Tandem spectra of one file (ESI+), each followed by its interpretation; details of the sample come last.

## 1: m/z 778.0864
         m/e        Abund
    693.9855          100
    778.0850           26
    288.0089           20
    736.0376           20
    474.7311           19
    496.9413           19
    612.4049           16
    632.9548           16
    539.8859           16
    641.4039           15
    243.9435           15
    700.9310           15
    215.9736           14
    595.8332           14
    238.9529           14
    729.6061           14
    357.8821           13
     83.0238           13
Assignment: Precursor loses C3H6 to 736.0376. No formula scored well. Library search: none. tR 1.2 min.

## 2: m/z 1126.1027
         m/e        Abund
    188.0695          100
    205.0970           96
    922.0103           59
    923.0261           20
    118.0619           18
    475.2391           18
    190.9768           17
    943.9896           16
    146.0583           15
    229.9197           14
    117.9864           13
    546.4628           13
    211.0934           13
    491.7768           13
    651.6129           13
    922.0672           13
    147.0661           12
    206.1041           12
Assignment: Precursor loses C8H13NO5 to 923.0261. No formula scored well. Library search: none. tR 1.9 min.

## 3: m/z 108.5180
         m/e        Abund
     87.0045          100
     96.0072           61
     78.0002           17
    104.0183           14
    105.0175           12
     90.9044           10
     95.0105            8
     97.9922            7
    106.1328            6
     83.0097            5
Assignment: No formula scored well. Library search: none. tR 2.8 min.

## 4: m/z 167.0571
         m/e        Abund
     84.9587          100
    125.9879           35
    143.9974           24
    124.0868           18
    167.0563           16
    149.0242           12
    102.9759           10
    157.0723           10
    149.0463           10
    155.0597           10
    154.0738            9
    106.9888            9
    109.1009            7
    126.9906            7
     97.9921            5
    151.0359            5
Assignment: Best ion formula, uncertain: C6H7N4O2+. Much of the strong signal is not assigned to this ion. tR 3.3 min.

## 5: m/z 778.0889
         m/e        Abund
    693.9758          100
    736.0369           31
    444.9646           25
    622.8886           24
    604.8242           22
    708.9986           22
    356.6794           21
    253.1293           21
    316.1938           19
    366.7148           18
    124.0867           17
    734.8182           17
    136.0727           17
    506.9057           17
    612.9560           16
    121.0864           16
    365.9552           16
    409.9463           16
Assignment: No formula scored well. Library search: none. tR 5.3 min.

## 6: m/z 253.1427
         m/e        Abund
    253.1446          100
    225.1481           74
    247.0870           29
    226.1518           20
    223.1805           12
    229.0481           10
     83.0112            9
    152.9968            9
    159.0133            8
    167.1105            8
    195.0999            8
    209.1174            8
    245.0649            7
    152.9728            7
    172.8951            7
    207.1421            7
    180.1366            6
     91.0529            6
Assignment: Precursor loses CO to 225.1481. No formula scored well. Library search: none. tR 6.4 min.

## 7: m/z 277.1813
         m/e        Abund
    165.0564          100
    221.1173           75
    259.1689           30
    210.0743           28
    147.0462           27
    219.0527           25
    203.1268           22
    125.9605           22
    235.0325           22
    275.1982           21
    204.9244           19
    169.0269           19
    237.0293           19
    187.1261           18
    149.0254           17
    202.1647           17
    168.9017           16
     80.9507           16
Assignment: Best ion formula, uncertain: C17H25O3+. This scan alone may not settle the call. Much of the strong signal is not assigned to this ion. tR 7.4 min.

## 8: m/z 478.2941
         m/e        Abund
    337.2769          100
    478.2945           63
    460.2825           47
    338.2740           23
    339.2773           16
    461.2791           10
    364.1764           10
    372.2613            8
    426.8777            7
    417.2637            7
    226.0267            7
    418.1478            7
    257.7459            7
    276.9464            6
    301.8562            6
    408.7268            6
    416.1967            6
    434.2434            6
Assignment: Precursor loses H2O to 460.2825. Assigned ions: 460.2825 C23H43NO6P+, 226.0267 C9H9NO4P+. Best ion formula, uncertain: C23H45NO7P+. tR 7.5 min.

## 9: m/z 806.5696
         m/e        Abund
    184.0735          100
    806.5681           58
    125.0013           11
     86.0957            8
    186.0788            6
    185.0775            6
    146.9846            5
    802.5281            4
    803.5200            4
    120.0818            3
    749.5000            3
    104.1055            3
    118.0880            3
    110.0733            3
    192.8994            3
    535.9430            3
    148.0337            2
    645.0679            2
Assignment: Ion C46H81NO8P+, likely [M+H]+ of C46H80NO8P; structure open. Likely class: Glycerophospholipids. tR 8.4 min.

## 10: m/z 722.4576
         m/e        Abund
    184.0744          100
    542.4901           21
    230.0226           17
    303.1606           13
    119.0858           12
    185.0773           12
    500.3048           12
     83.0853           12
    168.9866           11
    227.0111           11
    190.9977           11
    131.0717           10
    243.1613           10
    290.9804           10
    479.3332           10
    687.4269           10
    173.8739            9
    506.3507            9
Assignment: Best ion formula, uncertain: C36H69NO11P+. This scan alone may not settle the call. tR 9.0 min.

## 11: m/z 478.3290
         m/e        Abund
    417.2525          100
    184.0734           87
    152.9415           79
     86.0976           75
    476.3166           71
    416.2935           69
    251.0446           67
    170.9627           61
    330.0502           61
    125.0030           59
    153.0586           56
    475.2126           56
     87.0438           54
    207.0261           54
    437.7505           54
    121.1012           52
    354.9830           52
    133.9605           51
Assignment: Fragments: 416.2935 C22H43NO4P+, 184.0734 C5H15NO4P+. Best ion formula, uncertain: C24H49NO6P+. tR 9.3 min.

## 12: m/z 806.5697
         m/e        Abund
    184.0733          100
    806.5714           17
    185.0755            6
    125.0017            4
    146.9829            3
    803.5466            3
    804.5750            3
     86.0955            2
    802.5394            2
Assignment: Ion C46H81NO8P+, likely [M+H]+ of C46H80NO8P; structure open. Likely class: Glycerophospholipids. tR 9.5 min.

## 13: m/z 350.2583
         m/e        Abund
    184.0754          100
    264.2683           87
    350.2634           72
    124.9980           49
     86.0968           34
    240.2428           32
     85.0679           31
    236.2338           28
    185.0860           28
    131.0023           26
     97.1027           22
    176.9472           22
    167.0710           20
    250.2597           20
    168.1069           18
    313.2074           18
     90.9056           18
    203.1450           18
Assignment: No formula scored well. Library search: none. tR 9.9 min.

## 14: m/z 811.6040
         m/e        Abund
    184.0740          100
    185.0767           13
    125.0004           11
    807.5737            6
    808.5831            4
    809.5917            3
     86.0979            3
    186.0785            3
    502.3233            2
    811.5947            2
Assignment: [M+H]+ of PC 38:4, C46H84NO8P. The selected precursor is its M+1 isotope peak. tR 10.1 min.

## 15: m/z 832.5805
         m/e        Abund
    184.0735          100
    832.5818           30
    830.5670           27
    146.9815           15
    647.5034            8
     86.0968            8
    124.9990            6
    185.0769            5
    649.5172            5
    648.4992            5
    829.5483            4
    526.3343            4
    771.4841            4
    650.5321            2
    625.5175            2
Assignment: Probably PC 40:7, C48H82NO8P, as [M+H]+. This scan alone may not settle the call. tR 11.6 min.

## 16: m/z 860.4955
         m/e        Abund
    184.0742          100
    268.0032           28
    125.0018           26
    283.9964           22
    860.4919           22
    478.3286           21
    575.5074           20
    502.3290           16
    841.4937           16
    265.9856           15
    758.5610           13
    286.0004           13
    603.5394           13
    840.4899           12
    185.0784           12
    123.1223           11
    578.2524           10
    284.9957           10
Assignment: Precursor loses HF to 840.4899. No formula scored well. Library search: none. tR 12.0 min.

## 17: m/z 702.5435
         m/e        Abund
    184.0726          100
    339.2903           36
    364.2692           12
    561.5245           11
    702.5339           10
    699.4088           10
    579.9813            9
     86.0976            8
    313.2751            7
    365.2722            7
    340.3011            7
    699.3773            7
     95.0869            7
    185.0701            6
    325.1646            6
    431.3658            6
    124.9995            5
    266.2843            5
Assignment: Precursor loses C2H8NO4P to 561.5245. Peaks explained: 561.5245 C37H69O3+, 339.2903 C21H39O3+, 184.0726 C5H15NO4P+. Best ion formula, uncertain: C39H77NO7P+. Likely class: Glycerophospholipids. tR 13.1 min.

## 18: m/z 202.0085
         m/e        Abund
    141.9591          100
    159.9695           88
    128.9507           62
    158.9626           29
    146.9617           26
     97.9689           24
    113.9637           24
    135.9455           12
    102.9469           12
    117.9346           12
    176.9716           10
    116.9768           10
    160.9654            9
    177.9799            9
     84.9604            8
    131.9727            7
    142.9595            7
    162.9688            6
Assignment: Likely inorganic or metal-containing ion. tR 15.0 min.

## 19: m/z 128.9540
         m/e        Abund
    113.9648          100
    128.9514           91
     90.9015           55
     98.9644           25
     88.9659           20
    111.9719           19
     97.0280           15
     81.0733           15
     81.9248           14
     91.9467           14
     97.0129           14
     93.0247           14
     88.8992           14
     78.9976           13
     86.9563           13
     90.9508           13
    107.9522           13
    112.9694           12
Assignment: Likely inorganic or metal-containing ion. tR 15.0 min.

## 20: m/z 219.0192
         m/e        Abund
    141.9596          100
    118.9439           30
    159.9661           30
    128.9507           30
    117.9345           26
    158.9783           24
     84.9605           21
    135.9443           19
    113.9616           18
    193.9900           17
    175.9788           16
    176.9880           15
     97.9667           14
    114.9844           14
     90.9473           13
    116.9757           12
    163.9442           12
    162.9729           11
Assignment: Likely inorganic or metal-containing ion. tR 15.0 min.

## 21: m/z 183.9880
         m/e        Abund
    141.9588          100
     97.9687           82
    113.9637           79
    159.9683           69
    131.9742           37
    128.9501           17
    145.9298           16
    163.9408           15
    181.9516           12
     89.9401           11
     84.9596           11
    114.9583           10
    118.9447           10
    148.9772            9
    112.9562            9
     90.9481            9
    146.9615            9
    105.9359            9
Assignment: Likely inorganic or metal-containing ion. tR 15.0 min.

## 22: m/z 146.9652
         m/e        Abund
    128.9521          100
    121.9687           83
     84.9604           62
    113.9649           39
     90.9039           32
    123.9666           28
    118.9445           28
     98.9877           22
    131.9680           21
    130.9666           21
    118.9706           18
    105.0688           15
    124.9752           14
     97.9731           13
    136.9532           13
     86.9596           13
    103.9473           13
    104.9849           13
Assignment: Likely inorganic or metal-containing ion. tR 15.0 min.

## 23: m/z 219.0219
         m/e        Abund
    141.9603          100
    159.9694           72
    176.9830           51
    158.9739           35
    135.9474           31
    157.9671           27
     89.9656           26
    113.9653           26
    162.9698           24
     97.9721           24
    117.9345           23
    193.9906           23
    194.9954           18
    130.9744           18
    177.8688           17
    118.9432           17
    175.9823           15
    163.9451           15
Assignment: Likely inorganic or metal-containing ion. tR 15.0 min.

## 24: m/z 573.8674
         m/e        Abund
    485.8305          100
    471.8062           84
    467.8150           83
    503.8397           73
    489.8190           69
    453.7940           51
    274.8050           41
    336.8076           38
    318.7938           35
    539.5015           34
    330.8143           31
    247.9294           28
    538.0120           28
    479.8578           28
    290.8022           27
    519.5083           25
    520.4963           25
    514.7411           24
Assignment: Likely inorganic or metal-containing ion. tR 15.0 min.

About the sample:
Organism: Homo sapiens
Mass spectrometer: maXis 4G
Preparation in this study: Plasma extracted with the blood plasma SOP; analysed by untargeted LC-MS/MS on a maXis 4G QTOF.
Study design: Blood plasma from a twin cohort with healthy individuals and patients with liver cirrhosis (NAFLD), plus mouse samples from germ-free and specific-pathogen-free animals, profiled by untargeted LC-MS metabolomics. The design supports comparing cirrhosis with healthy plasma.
Material: blood plasma
Clinical group: healthy
Dataset: Nobel twin study blood plasma
